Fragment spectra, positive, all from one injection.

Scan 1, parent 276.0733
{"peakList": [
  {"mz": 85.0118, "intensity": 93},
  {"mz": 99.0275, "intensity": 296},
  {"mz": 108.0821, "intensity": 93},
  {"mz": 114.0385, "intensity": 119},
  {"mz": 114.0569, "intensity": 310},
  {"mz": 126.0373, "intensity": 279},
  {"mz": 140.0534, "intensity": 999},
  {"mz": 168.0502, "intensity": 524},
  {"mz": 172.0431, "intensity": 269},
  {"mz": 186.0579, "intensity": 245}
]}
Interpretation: Likely formula C11H17NO3S2 ([M+H]+, ion C11H18NO3S2+). Likely class: Carboxylic acids and derivatives. Observed at 3.4 min.
Assigned peaks: 85.0118: C4H5S+ (C7H13NO3S lost); 99.0275: C5H7S+ (C6H11NO3S lost); 108.0821: C7H10N+ (C4H8O3S2 lost); 114.0385: C5H8NS+ (C6H10O3S lost); 126.0373: C6H8NS+ (C5H10O3S lost); 140.0534: C7H10NS+ (C4H8O3S lost); 172.0431: C7H10NO2S+ (C4H8OS lost)

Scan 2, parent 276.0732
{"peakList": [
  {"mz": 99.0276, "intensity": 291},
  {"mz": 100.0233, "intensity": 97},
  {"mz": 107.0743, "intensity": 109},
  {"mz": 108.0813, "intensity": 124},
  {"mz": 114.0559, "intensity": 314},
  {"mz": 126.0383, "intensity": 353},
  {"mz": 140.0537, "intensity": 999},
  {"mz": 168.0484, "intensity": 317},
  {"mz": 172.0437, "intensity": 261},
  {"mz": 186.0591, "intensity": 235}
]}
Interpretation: Likely formula C11H17NO3S2 ([M+H]+, ion C11H18NO3S2+). Observed at 3.5 min.
Assigned peaks: 99.0276: C5H7S+ (C6H11NO3S lost); 100.0233: C4H6NS+ (C7H12O3S lost); 107.0743: C7H9N+•; 108.0813: C7H10N+ (C4H8O3S2 lost); 114.0559: C5H8NO2+ (C6H10OS2 lost); 126.0383: C6H8NS+ (C5H10O3S lost); 140.0537: C7H10NS+ (C4H8O3S lost); 168.0484: C8H10NOS+ (C3H8O2S lost); 172.0437: C7H10NO2S+ (C4H8OS lost); 186.0591: C8H12NO2S+ (C3H6OS lost)

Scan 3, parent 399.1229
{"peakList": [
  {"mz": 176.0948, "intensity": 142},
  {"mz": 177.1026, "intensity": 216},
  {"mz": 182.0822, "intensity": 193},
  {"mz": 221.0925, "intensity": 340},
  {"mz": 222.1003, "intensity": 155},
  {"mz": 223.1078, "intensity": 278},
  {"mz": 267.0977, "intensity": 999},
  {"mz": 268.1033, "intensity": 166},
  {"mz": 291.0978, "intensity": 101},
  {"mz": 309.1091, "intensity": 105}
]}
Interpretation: Candidate ion formulas, none certain: C17H23N2O7S+, score 0.16. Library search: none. Observed at 3.5 min.

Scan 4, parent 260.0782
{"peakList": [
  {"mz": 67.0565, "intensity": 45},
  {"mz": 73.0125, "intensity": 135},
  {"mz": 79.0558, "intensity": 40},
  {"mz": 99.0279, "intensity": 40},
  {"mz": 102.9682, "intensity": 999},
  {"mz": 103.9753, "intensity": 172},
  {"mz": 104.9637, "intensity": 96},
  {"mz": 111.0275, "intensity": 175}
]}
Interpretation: Candidate ion formulas, none certain: C11H18NO2S2+, score 0.43. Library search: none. Observed at 3.6 min.

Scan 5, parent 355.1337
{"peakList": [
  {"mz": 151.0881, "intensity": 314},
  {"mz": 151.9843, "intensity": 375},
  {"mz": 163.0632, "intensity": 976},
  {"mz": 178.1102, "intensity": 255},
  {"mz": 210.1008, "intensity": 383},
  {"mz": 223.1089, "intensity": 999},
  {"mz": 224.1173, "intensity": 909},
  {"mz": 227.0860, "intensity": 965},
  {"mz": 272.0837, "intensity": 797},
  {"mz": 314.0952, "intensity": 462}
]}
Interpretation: Candidate ion formulas, none certain: C16H23N2O5S+, score 0.14. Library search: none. Observed at 3.7 min.

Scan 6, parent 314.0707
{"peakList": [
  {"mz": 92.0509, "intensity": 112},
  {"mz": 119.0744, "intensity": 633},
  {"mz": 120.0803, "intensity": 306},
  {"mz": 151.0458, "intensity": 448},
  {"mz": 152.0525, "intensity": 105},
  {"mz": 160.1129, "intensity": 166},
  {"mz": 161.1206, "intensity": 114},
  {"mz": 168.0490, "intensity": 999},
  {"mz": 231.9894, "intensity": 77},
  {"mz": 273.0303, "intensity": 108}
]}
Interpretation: Fragments with one fitting formula: 160.1129 C11H14N+, 92.0509 C6H6N+. Candidate ion formulas, none certain: C13H16NO6S+, score 0.45. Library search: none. Observed at 3.7 min.

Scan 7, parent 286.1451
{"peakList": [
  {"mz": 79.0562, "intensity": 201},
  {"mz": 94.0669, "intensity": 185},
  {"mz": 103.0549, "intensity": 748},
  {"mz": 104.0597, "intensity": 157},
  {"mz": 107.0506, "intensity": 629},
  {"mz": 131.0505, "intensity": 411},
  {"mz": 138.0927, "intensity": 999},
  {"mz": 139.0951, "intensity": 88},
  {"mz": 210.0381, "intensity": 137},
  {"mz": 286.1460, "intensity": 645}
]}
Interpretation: Likely formula C17H19NO3 ([M+H]+, ion C17H20NO3+). This scan alone may not settle the call. Observed at 3.8 min.
Assigned peaks: 103.0549: C8H7+ (C9H13NO3 lost); 107.0506: C7H7O+ (C10H13NO2 lost); 131.0505: C9H7O+ (C8H13NO2 lost); 138.0927: C8H12NO+ (C9H8O2 lost); 286.1460: C17H20NO3+ (precursor)

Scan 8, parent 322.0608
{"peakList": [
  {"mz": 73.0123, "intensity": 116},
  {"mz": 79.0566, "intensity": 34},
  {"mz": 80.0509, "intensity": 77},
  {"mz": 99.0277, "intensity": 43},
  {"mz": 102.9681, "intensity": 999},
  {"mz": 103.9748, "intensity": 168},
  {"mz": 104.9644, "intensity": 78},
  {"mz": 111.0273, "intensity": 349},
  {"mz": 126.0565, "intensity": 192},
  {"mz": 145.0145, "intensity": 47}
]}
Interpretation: Fragments with one fitting formula: 126.0565 C6H8NO2+, 80.0509 C5H6N+. Formula: undetermined. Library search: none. Observed at 3.8 min.

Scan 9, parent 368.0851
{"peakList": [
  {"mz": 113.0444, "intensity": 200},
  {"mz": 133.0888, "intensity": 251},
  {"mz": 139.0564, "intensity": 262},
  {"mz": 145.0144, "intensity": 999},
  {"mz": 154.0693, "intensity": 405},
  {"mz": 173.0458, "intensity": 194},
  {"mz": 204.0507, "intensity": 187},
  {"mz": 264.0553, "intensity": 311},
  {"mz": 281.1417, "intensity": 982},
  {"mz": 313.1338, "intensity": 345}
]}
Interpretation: Formula: undetermined. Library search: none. Observed at 4.0 min.

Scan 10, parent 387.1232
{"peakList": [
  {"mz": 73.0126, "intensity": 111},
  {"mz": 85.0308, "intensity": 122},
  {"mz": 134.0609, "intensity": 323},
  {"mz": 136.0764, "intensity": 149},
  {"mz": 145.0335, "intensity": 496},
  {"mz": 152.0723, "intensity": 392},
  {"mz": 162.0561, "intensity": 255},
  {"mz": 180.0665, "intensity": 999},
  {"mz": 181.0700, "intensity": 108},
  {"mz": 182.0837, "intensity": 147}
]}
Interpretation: Fragments with one fitting formula: 152.0723 C8H10NO2+. Candidate ion formulas, none certain: C16H23N2O7S+, score 0.26. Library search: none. Observed at 4.2 min.

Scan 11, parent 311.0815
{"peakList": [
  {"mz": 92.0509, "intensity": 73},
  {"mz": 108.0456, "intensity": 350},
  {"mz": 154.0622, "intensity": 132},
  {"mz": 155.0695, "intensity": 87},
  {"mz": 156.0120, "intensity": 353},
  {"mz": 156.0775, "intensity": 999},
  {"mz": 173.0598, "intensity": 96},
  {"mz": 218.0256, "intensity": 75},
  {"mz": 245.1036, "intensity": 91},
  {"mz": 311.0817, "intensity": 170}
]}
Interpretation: Likely Sulfadimethoxine, COc1cc(NS(=O)(=O)c2ccc(N)cc2)nc(OC)n1 (C12H14N4O4S, [M+H]+). Observed at 4.4 min.
Assigned peaks: 92.0509: C6H6N+ (piece *c1ccc(N)cc1); 108.0456: C6H6NO+; 154.0622: C6H8N3O2+ (piece *Nc1cc(OC)nc(OC)n1); 156.0120: C6H6NO2S+ (piece *S(=O)(=O)c1ccc(N)cc1); 156.0775: C6H10N3O2+ (piece *Nc1cc(OC)nc(OC)n1); 218.0256: C6H8N3O4S+ (piece *S(=O)(=O)Nc1cc(OC)nc(OC)n1); 245.1036: C12H13N4O2+ (H2O2S lost); 311.0817: C12H15N4O4S+ (precursor)
Structure candidates for C12H14N4O4S [M+H]+, most likely first: Sulfadimethoxine, COc1cc(NS(=O)(=O)c2ccc(N)cc2)nc(OC)n1 78%; sulphamoprine, COc1cc(OC)nc(NS(=O)(=O)c2ccc(N)cc2)n1 9%; Sulfadoxine, COc1ncnc(NS(=O)(=O)c2ccc(N)cc2)c1OC 5%; not listed 8%

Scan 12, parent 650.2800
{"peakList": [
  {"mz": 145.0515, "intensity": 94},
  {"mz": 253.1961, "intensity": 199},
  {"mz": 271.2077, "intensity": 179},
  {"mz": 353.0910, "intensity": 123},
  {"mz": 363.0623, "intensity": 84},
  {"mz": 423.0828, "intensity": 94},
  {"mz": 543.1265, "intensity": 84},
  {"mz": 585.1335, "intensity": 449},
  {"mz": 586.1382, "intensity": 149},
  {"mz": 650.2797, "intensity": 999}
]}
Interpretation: Formula: undetermined. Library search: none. Observed at 4.4 min.

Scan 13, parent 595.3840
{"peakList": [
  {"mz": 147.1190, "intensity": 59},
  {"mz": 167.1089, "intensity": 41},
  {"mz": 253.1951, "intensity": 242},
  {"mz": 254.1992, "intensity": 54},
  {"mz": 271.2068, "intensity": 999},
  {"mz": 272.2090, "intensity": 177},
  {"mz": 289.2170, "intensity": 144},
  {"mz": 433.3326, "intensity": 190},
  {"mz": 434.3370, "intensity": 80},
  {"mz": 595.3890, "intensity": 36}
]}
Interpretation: Likely formula C33H54O9 ([M+H]+, ion C33H55O9+). Observed at 4.4 min.
Assigned peaks: 167.1089: C10H15O2+; 253.1951: C19H25+; 271.2068: C19H27O+; 289.2170: C19H29O2+; 433.3326: C27H45O4+ (C6H10O5 lost); 595.3890: C33H55O9+ (precursor)

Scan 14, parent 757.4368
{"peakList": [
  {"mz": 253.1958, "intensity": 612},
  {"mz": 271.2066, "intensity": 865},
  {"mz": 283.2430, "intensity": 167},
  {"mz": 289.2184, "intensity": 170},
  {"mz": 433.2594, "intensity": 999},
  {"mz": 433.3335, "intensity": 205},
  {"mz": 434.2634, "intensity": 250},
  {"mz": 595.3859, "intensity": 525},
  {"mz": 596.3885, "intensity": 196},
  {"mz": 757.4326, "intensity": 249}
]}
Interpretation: Likely formula C39H64O14 ([M+H]+, ion C39H65O14+). Observed at 4.4 min.
Assigned peaks: 253.1958: C19H25+; 271.2066: C19H27O+; 283.2430: C21H31+; 289.2184: C19H29O2+; 433.2594: C25H37O6+; 433.3335: C27H45O4+; 595.3859: C33H55O9+ (C6H10O5 lost); 757.4326: C39H65O14+ (precursor)

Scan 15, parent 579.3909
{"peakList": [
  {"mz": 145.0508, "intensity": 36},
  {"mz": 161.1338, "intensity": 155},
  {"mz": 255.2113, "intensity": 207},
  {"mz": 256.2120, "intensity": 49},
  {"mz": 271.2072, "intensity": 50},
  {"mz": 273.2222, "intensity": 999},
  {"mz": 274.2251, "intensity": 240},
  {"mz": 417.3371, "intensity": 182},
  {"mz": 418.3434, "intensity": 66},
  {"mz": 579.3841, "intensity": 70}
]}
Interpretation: [M+H]+ of C33H54O8; probably Timosaponin a1, CC1CCC2(OC1)OC1CC3C4CCC5CC(OC6OC(CO)C(O)C(O)C6O)CCC5(C)C4CCC3(C)C1C2C or a near isomer. Observed at 4.5 min.
Assigned peaks: 161.1338: C12H17+; 255.2113: C19H27+; 271.2072: C19H27O+; 273.2222: C19H29O+; 417.3371: C27H45O3+ (C6H10O5 lost)
Structure candidates, most likely first: Timosaponin a1, CC1CCC2(OC1)OC1CC3C4CCC5CC(OC6OC(CO)C(O)C(O)C6O)CCC5(C)C4CCC3(C)C1C2C as [M+H]+ 20%; Asparagoside B, CC(CCC1(O)OC2CC3C4CCC5CC(O)CCC5(C)C4CCC3(C)C2C1C)COC1OC(CO)C(O)C(O)C1O as [M+H-H2O]+ 7%; not listed 73%

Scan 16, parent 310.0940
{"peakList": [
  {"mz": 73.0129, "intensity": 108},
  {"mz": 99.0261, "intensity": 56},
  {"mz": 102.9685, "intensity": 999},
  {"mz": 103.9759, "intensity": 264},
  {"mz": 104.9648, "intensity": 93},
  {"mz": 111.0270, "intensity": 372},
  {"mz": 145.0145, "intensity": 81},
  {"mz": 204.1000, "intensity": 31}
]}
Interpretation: Candidate ion formulas, none certain: C15H20NO2S2+, score 0.38. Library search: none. Observed at 4.6 min.

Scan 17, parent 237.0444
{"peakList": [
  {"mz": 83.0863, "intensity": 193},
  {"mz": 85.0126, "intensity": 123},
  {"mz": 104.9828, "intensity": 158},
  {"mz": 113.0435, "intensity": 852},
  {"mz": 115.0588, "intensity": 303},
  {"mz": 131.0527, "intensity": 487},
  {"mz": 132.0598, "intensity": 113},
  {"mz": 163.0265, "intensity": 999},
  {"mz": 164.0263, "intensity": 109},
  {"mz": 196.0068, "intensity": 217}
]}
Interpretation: Fragments with one fitting formula: 83.0863 C6H11+. Candidate ion formulas, none certain: C9H9N4O2S+, score 0.25. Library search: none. Observed at 4.8 min.

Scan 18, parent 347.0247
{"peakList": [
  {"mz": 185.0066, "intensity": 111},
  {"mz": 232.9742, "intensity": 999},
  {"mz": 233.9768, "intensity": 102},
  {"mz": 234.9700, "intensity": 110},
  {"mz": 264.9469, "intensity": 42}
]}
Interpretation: Likely inorganic or metal-containing ion. Observed at 4.9 min.

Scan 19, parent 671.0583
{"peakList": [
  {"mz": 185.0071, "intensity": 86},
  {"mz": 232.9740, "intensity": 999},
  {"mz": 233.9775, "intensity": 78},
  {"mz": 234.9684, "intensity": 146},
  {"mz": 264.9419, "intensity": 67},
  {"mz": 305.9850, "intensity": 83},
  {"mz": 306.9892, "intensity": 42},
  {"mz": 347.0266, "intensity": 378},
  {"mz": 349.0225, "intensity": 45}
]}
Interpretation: Likely inorganic or metal-containing ion. Observed at 4.9 min.

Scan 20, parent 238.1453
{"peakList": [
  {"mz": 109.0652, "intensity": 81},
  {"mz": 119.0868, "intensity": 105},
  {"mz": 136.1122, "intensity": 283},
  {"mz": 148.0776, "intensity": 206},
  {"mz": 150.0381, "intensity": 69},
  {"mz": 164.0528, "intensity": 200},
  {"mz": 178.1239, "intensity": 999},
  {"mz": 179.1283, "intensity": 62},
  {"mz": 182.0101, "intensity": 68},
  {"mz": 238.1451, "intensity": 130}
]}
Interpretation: Likely formula C13H19NO3 ([M+H]+, ion C13H20NO3+). Observed at 5.5 min.
Assigned peaks: 109.0652: C7H9O+ (C6H11NO2 lost); 119.0868: C9H11+ (C4H9NO3 lost); 136.1122: C9H14N+ (C4H6O3 lost); 148.0776: C9H10NO+ (C4H10O2 lost); 178.1239: C11H16NO+ (C2H4O2 lost); 238.1451: C13H20NO3+ (precursor)

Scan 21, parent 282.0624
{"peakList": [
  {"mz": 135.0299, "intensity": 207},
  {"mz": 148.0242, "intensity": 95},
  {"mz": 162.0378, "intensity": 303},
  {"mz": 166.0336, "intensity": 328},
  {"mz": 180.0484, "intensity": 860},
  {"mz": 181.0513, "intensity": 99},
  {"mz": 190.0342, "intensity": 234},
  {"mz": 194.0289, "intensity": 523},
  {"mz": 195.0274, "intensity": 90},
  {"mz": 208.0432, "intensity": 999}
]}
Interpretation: Candidate ion formulas, none certain: C13H16NO2S2+, score 0.67. If right, neutral C13H15NO2S2, [M+H]+. Under C13H16NO2S2+: peaks explained: 208.0432 C10H10NO2S+, 195.0274 C13H7S+, 194.0289 C9H8NO2S+, 190.0342 C10H8NOS+, 180.0484 C9H10NOS+, 166.0336 C8H8NOS+, 162.0378 C9H8NS+, 135.0299 C5H11S2+. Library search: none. Observed at 6.0 min.

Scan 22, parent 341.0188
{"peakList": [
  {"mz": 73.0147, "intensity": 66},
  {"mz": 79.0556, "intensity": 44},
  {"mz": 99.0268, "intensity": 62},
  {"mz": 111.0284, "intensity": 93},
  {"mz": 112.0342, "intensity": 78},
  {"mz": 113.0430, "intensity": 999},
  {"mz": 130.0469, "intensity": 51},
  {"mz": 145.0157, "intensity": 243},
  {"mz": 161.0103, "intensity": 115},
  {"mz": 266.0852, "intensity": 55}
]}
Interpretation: Candidate ion formulas, none certain: C11H9N4O7S+, score 0.15. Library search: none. Observed at 6.4 min.

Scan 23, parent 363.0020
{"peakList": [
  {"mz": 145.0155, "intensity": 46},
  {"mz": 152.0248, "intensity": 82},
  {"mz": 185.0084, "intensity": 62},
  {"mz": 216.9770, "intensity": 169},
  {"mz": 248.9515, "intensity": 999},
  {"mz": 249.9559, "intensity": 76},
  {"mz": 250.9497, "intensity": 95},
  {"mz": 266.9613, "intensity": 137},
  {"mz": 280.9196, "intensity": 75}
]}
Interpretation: Likely inorganic or metal-containing ion. Observed at 6.5 min.

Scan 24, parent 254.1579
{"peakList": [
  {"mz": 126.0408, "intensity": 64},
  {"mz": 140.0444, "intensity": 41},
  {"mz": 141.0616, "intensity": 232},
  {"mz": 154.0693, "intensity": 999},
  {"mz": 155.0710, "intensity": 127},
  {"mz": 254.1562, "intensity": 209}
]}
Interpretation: Likely formula C14H23NOS ([M+H]+, ion C14H24NOS+). Observed at 6.7 min.
Assigned peaks: 154.0693: C8H12NS+ (C6H12O lost); 254.1562: C14H24NOS+ (precursor)

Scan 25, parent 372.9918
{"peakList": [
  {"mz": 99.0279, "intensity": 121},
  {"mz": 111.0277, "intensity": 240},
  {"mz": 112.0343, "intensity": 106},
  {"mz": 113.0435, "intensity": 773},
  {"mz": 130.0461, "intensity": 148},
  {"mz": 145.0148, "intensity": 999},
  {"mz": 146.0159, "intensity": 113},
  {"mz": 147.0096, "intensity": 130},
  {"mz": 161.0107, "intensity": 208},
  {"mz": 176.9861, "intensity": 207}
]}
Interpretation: Fragments with one fitting formula: 145.0148 C5H5O5+. Formula: undetermined. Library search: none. Observed at 6.8 min.

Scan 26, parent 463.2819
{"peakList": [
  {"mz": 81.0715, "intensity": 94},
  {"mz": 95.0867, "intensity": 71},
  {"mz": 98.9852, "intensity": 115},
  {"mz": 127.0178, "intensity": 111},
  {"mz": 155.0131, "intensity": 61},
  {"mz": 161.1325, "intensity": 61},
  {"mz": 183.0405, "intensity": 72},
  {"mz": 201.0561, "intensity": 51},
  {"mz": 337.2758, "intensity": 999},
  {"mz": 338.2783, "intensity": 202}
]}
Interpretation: [M+H]+ of C23H43O7P; a weak lead is CCCCCC=CCC=CCCCCCCCC(=O)OCC(O)COP(=O)(O)OCC or something close to it. Observed at 7.4 min.
Assigned peaks: 81.0715: C6H9+; 95.0867: C7H11+; 98.9852: H4O4P+; 161.1325: C12H17+; 201.0561: C12H9O3+; 337.2758: C21H37O3+ (C2H7O4P lost)
Structure candidates for C23H43O7P [M+H]+, most likely first: CCCCCC=CCC=CCCCCCCCC(=O)OCC(O)COP(=O)(O)OCC 41%; CCCCCC=CCC=CCCCCCCCC(=O)OC(CO)COP(=O)(O)OCC (in silico) 5%; not listed 54%

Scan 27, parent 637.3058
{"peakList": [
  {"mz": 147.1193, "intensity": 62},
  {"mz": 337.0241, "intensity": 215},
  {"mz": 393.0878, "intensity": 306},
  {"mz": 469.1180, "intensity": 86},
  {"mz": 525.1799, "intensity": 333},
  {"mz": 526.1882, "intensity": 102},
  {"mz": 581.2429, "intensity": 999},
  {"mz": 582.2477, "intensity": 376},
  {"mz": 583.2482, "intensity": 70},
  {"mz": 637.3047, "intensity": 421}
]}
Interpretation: Ion formula probably C33H51O8P2+. Observed at 8.8 min.
Assigned peaks: 393.0878: C15H23O8P2+; 469.1180: C21H27O8P2+ (C12H24 lost); 525.1799: C25H35O8P2+ (C8H16 lost); 526.1882: C25H36O8P2+•; 581.2429: C29H43O8P2+ (C4H8 lost); 637.3047: C33H51O8P2+ (precursor)
Structure candidates for C33H50O8P2 [M+H]+, most likely first: CC(C)(C)c1ccc(OP2(=O)OCC3(CO2)COP(=O)(Oc2ccc(C(C)(C)C)cc2C(C)(C)C)OC3)c(C(C)(C)C)c1 47%; not listed 53%

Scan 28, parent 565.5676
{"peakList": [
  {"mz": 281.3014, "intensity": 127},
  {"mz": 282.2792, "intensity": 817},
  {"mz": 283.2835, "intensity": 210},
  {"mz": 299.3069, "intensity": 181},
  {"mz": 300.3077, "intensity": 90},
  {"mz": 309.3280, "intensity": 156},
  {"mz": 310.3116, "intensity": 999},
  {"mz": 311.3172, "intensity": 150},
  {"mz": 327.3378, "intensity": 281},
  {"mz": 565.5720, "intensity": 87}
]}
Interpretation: [M+H]+ of C36H72N2O2; a weak lead is N-[2-(hexadecanoylamino)ethyl]octadecanamide, CCCCCCCCCCCCCCCCCC(=O)NCCNC(=O)CCCCCCCCCCCCCCC or something close to it. Observed at 8.9 min.
Assigned peaks: 282.2792: C18H36NO+; 299.3069: C18H39N2O+; 309.3280: C20H41N2+; 310.3116: C20H40NO+; 327.3378: C20H43N2O+; 565.5720: C36H73N2O2+ (precursor)
Structure candidates for C36H72N2O2 [M+H]+, most likely first: N-[2-(hexadecanoylamino)ethyl]octadecanamide, CCCCCCCCCCCCCCCCCC(=O)NCCNC(=O)CCCCCCCCCCCCCCC 43%; not listed 57%

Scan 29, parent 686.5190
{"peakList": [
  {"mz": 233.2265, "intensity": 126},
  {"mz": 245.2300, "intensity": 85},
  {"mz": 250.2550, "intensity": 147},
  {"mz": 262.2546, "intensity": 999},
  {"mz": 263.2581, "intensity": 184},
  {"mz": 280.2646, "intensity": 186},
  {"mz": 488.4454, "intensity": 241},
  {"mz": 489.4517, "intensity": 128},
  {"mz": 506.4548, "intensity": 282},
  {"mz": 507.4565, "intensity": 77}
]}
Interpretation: Tentatively the lipid HexCer 32:2;O3 (C38H71NO9, [M+H]+). Observed at 9.4 min.
Assigned peaks: 233.2265: C17H29+; 250.2550: C17H32N+; 262.2546: C18H32N+; 280.2646: C18H34NO+; 506.4548: C36H58O+•

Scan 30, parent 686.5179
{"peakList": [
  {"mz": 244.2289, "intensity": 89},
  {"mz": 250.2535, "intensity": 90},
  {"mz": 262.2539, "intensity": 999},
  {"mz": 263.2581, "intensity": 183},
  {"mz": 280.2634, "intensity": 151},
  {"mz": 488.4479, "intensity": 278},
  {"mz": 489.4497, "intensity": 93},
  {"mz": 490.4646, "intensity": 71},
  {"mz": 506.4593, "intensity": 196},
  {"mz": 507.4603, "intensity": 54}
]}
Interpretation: Tentatively the lipid HexCer 32:2;O3 (C38H71NO9, [M+H]+). Observed at 9.4 min.
Assigned peaks: 244.2289: C14H30NO2+; 250.2535: C17H32N+; 262.2539: C18H32N+; 280.2634: C18H34NO+; 488.4479: C32H58NO2+ (C6H14O7 lost); 490.4646: C32H60NO2+ (C6H12O7 lost); 506.4593: C32H60NO3+ (C6H12O6 lost)

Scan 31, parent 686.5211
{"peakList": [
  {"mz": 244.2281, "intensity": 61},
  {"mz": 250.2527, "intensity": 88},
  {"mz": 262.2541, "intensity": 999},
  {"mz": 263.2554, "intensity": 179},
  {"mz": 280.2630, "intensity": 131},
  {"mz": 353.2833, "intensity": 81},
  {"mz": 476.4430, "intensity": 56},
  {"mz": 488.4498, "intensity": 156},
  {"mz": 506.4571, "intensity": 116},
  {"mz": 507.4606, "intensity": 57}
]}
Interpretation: Tentatively the lipid HexCer 32:2;O3 (C38H71NO9, [M+H]+). Observed at 9.5 min.
Assigned peaks: 244.2281: C14H30NO2+; 250.2527: C17H32N+; 262.2541: C18H32N+; 488.4498: C32H58NO2+ (C6H14O7 lost); 506.4571: C32H60NO3+ (C6H12O6 lost)

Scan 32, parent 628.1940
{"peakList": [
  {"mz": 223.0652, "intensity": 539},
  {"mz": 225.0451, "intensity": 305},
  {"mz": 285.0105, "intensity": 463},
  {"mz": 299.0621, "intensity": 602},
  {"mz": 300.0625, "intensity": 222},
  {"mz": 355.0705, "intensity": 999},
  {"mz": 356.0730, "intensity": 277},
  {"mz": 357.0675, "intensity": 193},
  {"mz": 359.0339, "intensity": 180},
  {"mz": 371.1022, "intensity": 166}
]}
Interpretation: Likely siloxane background ion. Observed at 9.5 min.

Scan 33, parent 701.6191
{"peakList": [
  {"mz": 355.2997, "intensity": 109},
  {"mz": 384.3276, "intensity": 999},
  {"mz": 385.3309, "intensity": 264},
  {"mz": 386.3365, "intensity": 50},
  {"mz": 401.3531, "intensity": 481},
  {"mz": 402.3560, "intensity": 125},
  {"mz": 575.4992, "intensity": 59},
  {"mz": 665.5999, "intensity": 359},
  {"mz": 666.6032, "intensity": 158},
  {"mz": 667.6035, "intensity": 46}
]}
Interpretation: Ion formula probably C44H81N2O4+. Observed at 9.6 min.
Assigned peaks: 384.3276: C26H42NO+; 401.3531: C26H45N2O+; 665.5999: C44H77N2O2+ (2 H2O lost)
Structure candidates for C44H80N2O4 [M+H]+, most likely first: CCCCCCC(O)CCCCCCCCCCC(=O)NCc1cccc(CNC(=O)CCCCCCCCCCC(O)CCCCCC)c1 28%; CCCCCCC(O)CCCCCCCCCCC(=O)NCc1ccc(CNC(=O)CCCCCCCCCCC(O)CCCCCC)cc1 17%; CCCCCCCC(O)CCCCCCCCCC(=O)NCc1cccc(CNC(=O)CCCCCCCCCC(O)CCCCCCC)c1 3%; not listed 52%

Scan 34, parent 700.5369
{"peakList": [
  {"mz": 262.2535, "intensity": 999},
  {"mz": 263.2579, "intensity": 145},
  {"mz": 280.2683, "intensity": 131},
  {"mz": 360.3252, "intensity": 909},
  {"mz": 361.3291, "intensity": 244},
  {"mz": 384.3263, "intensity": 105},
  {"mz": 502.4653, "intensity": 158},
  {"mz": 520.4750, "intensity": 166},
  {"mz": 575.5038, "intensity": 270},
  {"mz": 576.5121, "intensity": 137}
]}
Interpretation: Likely formula C39H73NO9 ([M+H]+, ion C39H74NO9+). Likely class: Sphingolipids. Observed at 9.7 min.
Assigned peaks: 262.2535: C18H32N+; 502.4653: C33H60NO2+ (C6H14O7 lost); 520.4750: C33H62NO3+ (C6H12O6 lost); 575.5038: C37H67O4+ (C2H7NO5 lost); 576.5121: C37H68O4+•

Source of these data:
Source given for the study: food metagenome
Instrument: maXis
Material: Garlic_raw
Food category: food_source_plant
Setting: solid material, frozen
Extract: ethanol-water (19:1)
Method: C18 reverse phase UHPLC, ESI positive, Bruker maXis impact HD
Dataset: GFOP - Food - Beverage - Data set 1
Accession: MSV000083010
